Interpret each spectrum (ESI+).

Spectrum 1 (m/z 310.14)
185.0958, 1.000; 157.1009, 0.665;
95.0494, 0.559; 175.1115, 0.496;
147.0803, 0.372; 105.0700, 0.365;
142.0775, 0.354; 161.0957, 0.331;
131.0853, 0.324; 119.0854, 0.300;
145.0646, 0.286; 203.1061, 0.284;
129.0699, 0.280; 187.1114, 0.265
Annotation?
By mass alone: 157.1009 C12H13+, 131.0853 C10H11+, 129.0699 C10H9+, 119.0854 C9H11+, 105.0700 C8H9+, 95.0494 C6H7O+. RT = 2.8 min

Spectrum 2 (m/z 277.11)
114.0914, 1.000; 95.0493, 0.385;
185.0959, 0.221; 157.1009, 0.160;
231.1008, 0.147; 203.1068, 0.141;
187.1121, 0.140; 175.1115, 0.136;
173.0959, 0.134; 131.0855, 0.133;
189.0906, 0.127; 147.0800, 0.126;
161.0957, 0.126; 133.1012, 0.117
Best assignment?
By mass alone: 157.1009 C12H13+, 131.0855 C10H11+, 95.0493 C6H7O+. RT = 2.8 min

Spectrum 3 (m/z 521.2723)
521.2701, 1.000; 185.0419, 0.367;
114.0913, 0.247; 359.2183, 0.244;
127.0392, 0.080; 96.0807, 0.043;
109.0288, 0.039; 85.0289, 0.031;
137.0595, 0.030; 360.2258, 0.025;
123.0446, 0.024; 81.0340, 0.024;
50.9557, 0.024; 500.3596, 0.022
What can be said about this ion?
By mass alone: 127.0392 C6H7O3+, 123.0446 C7H7O2+, 114.0913 C6H12NO+, 109.0288 C6H5O2+, 96.0807 C6H10N+, 85.0289 C4H5O2+, 81.0340 C5H5O+. RT = 2.8 min

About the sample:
Species: Euphorbiaceae
Instrument: Q-Exactive Plus
Preparation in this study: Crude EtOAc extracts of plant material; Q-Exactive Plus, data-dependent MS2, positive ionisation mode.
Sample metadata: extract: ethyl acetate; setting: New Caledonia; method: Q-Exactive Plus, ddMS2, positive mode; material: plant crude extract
Study: New Caledonian Euphorbiaceae part1
Repository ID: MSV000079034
